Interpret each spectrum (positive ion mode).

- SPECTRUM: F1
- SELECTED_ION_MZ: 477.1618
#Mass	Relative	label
282.1236	100
149.0710	88	C8H9N2O+
297.1462	77
328.1100	24	C12H15N7NaO3+
162.0781	23	C7H8N5+
283.1261	19
298.1494	13
182.0645	11
296.1395	10	C17H18N3O2+
136.0759	9	C8H10NO+
267.1361	7
279.1345	6
254.1265	6
150.0754	6
477.1611	6	C20H22N8NaO5+ (precursor)
268.1423	5
278.1278	5
252.1127	5
121.0890	5
329.1143	4
299.1245	4
266.1287	3
183.0662	3
295.1270	3
147.0518	3
163.0824	3
280.1429	3
269.1288	2
END
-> [M+Na]+ of C20H22N8O5; a weak lead is Methotrexate, CN(Cc1cnc2nc(=N)[nH]c(N)c2n1)c1ccc(C(=O)NC(CCC(=O)O)C(=O)O)cc1 or something close to it. A better scan would help confirm this. Retention 181 s.
Ranked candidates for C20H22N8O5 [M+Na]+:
- Methotrexate, CN(Cc1cnc2nc(=N)[nH]c(N)c2n1)c1ccc(C(=O)NC(CCC(=O)O)C(=O)O)cc1, p=0.35
- CN(Cc1cnc2c(N)nc(N)nc2n1)c1ccc(C(=O)NC(CCC(=O)O)C(=O)O)cc1, p=0.03
- none of these, p=0.62

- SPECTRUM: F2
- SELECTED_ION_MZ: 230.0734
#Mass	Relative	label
167.0728	100
230.0723	80	C14H13ClN+ (precursor)
145.0509	41
120.0549	31
168.0762	16
202.0399	14	C12H9ClN+
201.0324	11
118.0650	11	C8H8N+
162.0764	8
180.0801	8	C13H10N+
194.0956	8	C14H12N+
125.0139	7	C7H6Cl+
195.1052	4
117.0563	4
204.0390	4
214.0407	4
228.0576	4
193.0894	4
135.0667	3
203.0338	3
181.0851	3
118.0399	3
146.0496	2
END
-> The ion is C14H13ClN+. A better scan would help confirm this. Retention 202 s.
Ranked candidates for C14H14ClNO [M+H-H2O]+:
- 3-(4-chlorophenyl)-3-pyridin-2-ylpropan-1-ol, OCCC(c1ccc(Cl)cc1)c1ccccn1, p=0.17
- none of these, p=0.83

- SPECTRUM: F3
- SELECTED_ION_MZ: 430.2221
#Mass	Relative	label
116.0702	100	C5H10NO2+
189.0911	76	C12H13O2+
151.0748	58	C9H11O2+
430.2213	46	C24H32NO6+ (precursor)
165.0913	30	C10H13O2+
327.1569	25	C20H23O4+
370.1994	13	C22H28NO4+
174.0677	12
296.1396	11
265.1286	11
328.1625	8
206.1193	8
152.0783	7
158.0727	7
190.0945	7
177.0914	6	C11H13O2+
300.1357	6
117.0713	6
166.0937	6
175.0742	5	C11H11O2+
159.0764	5
264.1217	5	C14H18NO4+
298.1536	5
191.1071	5	C12H15O2+
150.0694	4
297.1129	4	C18H17O4+
329.1763	4	C20H25O4+
281.1161	4
END
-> Tentatively COc1ccc(CC2c3cc(OC)c(OC)cc3CC[N+]2(C)CCC(=O)[O-])cc1OC (C24H32NO6, [M]+). Class: Isoquinolines and derivatives. Retention 204 s.
Ranked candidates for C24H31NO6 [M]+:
- COc1ccc(CC2c3cc(OC)c(OC)cc3CC[N+]2(C)CCC(=O)[O-])cc1OC, p=0.50
- none of these, p=0.50

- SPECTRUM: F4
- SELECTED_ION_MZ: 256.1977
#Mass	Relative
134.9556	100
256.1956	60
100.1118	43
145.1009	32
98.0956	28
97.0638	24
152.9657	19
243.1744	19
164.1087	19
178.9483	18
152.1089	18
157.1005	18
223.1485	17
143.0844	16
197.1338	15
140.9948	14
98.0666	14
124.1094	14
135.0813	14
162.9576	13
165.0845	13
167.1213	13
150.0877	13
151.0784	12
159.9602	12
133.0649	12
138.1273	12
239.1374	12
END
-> By mass alone: 100.1118 C6H14N+. Formula: undetermined. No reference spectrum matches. Retention 212 s.

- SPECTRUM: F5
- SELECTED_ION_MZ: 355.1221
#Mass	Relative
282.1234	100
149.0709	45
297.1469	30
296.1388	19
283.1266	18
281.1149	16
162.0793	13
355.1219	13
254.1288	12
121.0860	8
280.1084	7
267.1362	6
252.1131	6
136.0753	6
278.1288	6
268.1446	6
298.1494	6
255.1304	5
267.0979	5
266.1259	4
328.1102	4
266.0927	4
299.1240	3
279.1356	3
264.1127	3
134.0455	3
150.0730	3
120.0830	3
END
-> Likely metal adduct ion. Retention 228 s.

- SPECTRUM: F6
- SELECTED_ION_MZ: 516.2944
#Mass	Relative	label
202.1441	100	C10H20NO3+
516.2947	28	C29H42NO7+ (precursor)
116.0702	14	C5H10NO2+
189.0908	12	C12H13O2+
370.2003	10	C22H28NO4+
151.0751	10	C9H11O2+
327.1585	10	C20H23O4+
203.1469	9
165.0902	5	C10H13O2+
430.2174	3
329.1727	3
412.2070	3
190.0946	3
206.1171	2
297.1442	2
219.1230	2
431.2188	2
204.1496	2
END
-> [M]+ of C29H42NO7, probably COc1ccc(CC2c3cc(OC)c(OC)cc3CC[N+]2(C)CCC(=O)OCCCCCO)cc1OC. Retention 229 s.
Ranked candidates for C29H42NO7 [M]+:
- COc1ccc(CC2c3cc(OC)c(OC)cc3CC[N+]2(C)CCC(=O)OCCCCCO)cc1OC, p=0.75
- none of these, p=0.25

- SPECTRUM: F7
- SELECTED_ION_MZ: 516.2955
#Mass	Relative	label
202.1440	100	C10H20NO3+
516.2941	20	C29H42NO7+ (precursor)
116.0701	11	C5H10NO2+
189.0909	10	C12H13O2+
203.1468	10
370.2003	8	C22H28NO4+
151.0756	7	C9H11O2+
327.1573	7	C20H23O4+
165.0899	7	C10H13O2+
329.1718	3
296.1389	2
412.2094	2
END
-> [M]+ of C29H42NO7, probably COc1ccc(CC2c3cc(OC)c(OC)cc3CC[N+]2(C)CCC(=O)OCCCCCO)cc1OC. Class: Isoquinolines and derivatives. Retention 234 s.
Ranked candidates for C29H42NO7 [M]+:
- COc1ccc(CC2c3cc(OC)c(OC)cc3CC[N+]2(C)CCC(=O)OCCCCCO)cc1OC, p=0.76
- none of these, p=0.24

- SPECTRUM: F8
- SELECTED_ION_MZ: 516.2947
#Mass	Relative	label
202.1443	100	C10H20NO3+
516.2934	28	C29H42NO7+ (precursor)
116.0697	16	C5H10NO2+
189.0911	15	C12H13O2+
203.1470	11
370.2007	10	C22H28NO4+
151.0748	10	C9H11O2+
327.1592	9	C20H23O4+
165.0912	8	C10H13O2+
206.1160	3
329.1722	3
371.2021	3
412.2100	2
204.1024	2
296.1387	2
END
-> [M]+ of C29H42NO7, probably COc1ccc(CC2c3cc(OC)c(OC)cc3CC[N+]2(C)CCC(=O)OCCCCCO)cc1OC. Class: Isoquinolines and derivatives. Retention 236 s.
Ranked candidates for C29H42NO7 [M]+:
- COc1ccc(CC2c3cc(OC)c(OC)cc3CC[N+]2(C)CCC(=O)OCCCCCO)cc1OC, p=0.76
- none of these, p=0.24

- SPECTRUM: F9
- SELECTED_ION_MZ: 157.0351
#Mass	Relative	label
79.0208	100	C2H7OS+
125.0100	20	C3H9OS2+
116.0034	14
81.0170	13
108.9938	11
57.0562	11
99.9855	11
113.9914	10
69.9775	9
80.0268	9
98.9822	9
139.0307	9
117.9972	8
132.9595	8
100.9320	8
137.9289	7
81.8759	7
112.0471	6
79.0760	5
END
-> Ion formula probably C4H13O2S2+. The call may need more than this one scan. Retention 246 s.

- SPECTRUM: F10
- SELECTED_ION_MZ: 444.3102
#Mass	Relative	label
444.3087	100	C27H42NO4+ (precursor)
100.1115	38	C6H14N+
161.1325	33	C12H17+
285.1826	17	C19H25O2+
442.2926	12
123.0438	7	C7H7O2+
137.0587	6	C8H9O2+
162.1348	5
101.1153	5
142.1223	4	C8H16NO+
286.1852	4
267.1791	4
149.1329	3	C11H17+
147.1147	3
93.0679	3
225.1628	3	C17H21+
149.0701	2
159.1137	2
177.0893	2
239.1774	2	C18H23+
124.0472	2
213.1583	2
282.1291	2
191.1061	2	C12H15O2+
136.9727	2
162.0768	2	C6H12NO4+
136.9896	2
175.0730	2
END
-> Ion formula probably C27H42NO4+. Retention 249 s.

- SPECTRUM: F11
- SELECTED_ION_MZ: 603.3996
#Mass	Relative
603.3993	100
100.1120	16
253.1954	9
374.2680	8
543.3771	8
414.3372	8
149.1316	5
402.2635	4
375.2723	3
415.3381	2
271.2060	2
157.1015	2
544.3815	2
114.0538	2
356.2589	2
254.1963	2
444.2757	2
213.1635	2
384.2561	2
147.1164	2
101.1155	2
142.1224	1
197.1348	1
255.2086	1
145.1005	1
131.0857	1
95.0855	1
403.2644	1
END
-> Precursor loses C2H4O2 to 543.3771. By mass alone: 157.1015 C12H13+, 131.0857 C10H11+, 100.1120 C6H14N+, 95.0855 C7H11+. Formula candidates: C34H55N2O7+ (89% of fragment height). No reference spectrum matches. Retention 254 s.

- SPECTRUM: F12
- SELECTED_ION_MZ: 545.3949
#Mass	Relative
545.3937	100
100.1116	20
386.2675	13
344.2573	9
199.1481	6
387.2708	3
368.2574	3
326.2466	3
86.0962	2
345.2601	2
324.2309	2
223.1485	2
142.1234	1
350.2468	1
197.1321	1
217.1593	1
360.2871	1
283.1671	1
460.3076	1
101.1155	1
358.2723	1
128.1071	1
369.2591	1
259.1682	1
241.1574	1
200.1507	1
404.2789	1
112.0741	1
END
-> By mass alone: 100.1116 C6H14N+, 86.0962 C5H12N+. Formula candidates: C32H53N2O5+ (88% of fragment height). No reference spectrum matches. Retention 269 s.

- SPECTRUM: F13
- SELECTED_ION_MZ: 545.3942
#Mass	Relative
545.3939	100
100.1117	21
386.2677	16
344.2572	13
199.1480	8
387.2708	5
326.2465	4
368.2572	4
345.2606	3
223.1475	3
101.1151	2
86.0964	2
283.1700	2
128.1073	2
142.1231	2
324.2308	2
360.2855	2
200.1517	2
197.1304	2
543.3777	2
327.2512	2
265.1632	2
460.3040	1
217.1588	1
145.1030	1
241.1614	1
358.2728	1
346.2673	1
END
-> By mass alone: 100.1117 C6H14N+, 86.0964 C5H12N+. Formula candidates: C32H53N2O5+ (87% of fragment height). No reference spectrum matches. Retention 270 s.

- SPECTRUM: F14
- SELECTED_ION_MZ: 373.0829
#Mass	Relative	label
182.0247	100
214.0487	95
183.0269	16
301.0962	16	C14H18N2NaO2S+
114.0361	13
122.0941	10	C6H13NNa+
153.0272	9	C4H6N2NaO3+
269.1254	9	C14H18N2NaO2+
345.0871	9	C15H18N2NaO4S+
267.1097	8	C14H16N2NaO2+
160.0423	8	C6H10NO2S+
116.0320	8	C2H7NNaO3+
200.0371	8	C8H10NO3S+
373.0807	7	C16H18N2NaO5S+ (precursor)
163.0413	7	C6H11O3S+
215.0494	7
121.0106	6	C7H5S+
255.0742	6
184.0214	6
174.0473	5
319.1159	5
352.1532	5
284.1725	5
115.1127	5
118.0468	5
104.1102	5
316.1575	4
144.0277	4
END
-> [M+Na]+ of C16H18N2O5S; probably penicillin v, CC1(C)SC2C(NC(=O)COc3ccccc3)C(=O)N2C1C(=O)O or a near isomer. Retention 276 s.
Ranked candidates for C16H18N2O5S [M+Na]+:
- penicillin v, CC1(C)SC2C(NC(=O)COc3ccccc3)C(=O)N2C1C(=O)O, p=0.80
- CC1CSC2C(NC(=O)C(O)c3ccccc3)C(=O)N2C1C(=O)O, p=0.07
- Penicillin X, CC1(C)SC2C(NC(=O)Cc3ccc(O)cc3)C(=O)N2C1C(=O)O, p=0.03
- none of these, p=0.10

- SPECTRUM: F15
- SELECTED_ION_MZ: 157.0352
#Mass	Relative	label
79.0213	100	C2H7OS+
116.0044	14
125.0077	11	C3H9OS2+
81.0146	9
126.0085	8
80.0228	7
116.9976	4
108.9958	4
120.1316	4
135.0143	4
117.9950	4
116.9715	4
61.0335	4
131.9276	4
120.0009	3
141.9406	3
118.9427	3
121.9447	3
80.0975	3
90.9766	3
127.0058	3
128.0632	3
139.9698	3
END
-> The ion is C4H13O2S2+. A better scan would help confirm this. Retention 281 s.

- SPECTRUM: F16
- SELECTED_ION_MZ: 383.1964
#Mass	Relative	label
122.0959	100	C8H12N+
203.1050	32	C13H15O2+
198.0917	23	C13H12NO+
167.0689	19	C9H11O3+
180.0772	19
130.0665	18
186.0932	18
188.1075	17	C12H14NO+
214.0855	17	C13H12NO2+
238.0832	16
194.0995	15
302.1401	15	C17H20NO4+
154.0686	15
119.0881	14
280.1346	14	C18H18NO2+
240.1029	14	C15H14NO2+
121.0891	13
262.1233	13	C18H16NO+
136.1169	13
124.1132	13	C8H14N+
266.9716	13
252.0985	12
212.0915	11	C10H14NO4+
266.1131	11
291.1497	11	C19H19N2O+
134.0966	11	C9H12N+
136.9743	11
207.1097	11
END
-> C22H27N2O4+; most likely C22H26N2O4 as [M+H]+. No structure assigned. Retention 285 s.

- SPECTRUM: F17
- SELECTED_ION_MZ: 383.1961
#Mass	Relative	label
122.0961	100	C8H12N+
198.0923	18	C13H12NO+
180.0823	16
214.0848	15	C13H12NO2+
167.0739	15
174.0908	15	C11H12NO+
186.0977	14
184.0757	14	C12H10NO+
123.1003	14
144.0789	13
96.0804	13	C6H10N+
182.0651	13
108.0779	13
106.0630	12
200.1057	12	C13H14NO+
212.0876	12
160.0742	11	C10H10NO+
293.1633	11	C19H21N2O+
318.1670	11	C18H24NO4+
262.1208	11	C18H16NO+
338.1418	11
109.0825	10
277.1158	10	C14H17N2O4+
91.0552	10	C7H7+
202.1152	10
130.0662	10	C9H8N+
226.1101	10
238.0822	10
END
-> C22H27N2O4+; most likely C22H26N2O4 as [M+H]+. No structure assigned. Retention 286 s.

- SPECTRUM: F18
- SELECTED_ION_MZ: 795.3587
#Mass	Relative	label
122.0960	100	C8H12N+
323.1720	33
240.1022	23	C15H14NO2+
646.2706	23
642.2417	20	C35H36N3O9+
543.1959	19
614.2603	17	C38H36N3O5+
467.1828	15
214.0841	14
123.0975	14
615.2518	13
702.6588	13
525.1829	12	C27H29N2O9+
291.1462	12
107.0713	11	C4H11O3+
778.3493	11
448.8549	11
485.1948	11
121.0889	10
544.2012	9
674.2717	8
203.0887	8
324.1777	8
192.0963	8	C6H14N3O4+
648.2776	8
760.3562	8
795.3619	8	C44H51N4O10+ (precursor)
486.1931	7	C29H28NO6+
END
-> Ion formula probably C44H51N4O10+. Retention 292 s.
Ranked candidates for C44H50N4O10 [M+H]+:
- CCC1=CC2CN(C1)Cc1c([nH]c3ccccc13)C(C(=O)OC)(c1cc3c(cc1OC)N(C)C1C(O)(C(=O)O)C(OC(C)=O)C4(CC(=O)O)C=CCN5CCC31C54)C2 (in silico), p=0.10
- CCC1=CC2CN(C1)Cc1c([nH]c3ccccc13)C(C(=O)OC)(c1cc3c(cc1OC)N(C)C1C(O)(C(=O)O)C(OC(=O)C(=O)O)C4(CC)C=CCN5CCC31C54)C2 (in silico), p=0.04
- none of these, p=0.86

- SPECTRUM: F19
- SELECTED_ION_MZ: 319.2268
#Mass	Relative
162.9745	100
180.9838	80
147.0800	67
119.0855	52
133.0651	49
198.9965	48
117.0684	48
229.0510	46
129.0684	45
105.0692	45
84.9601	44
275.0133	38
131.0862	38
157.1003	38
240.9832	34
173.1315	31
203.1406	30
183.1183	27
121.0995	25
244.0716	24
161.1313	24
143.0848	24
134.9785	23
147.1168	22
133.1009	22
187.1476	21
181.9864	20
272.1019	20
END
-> By mass alone: 147.1168 C11H15+, 133.1009 C10H13+, 131.0862 C10H11+, 119.0855 C9H11+. Formula: undetermined. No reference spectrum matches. Retention 296 s.

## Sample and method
MS platform: maXis
Material: 137 standards mixture
Method: maXis, positive mode
Dose: 5uM
Run type: standard
Title: 137 Standards maXis No Background Positive
Keywords: 137 Standards, Calibration Curve
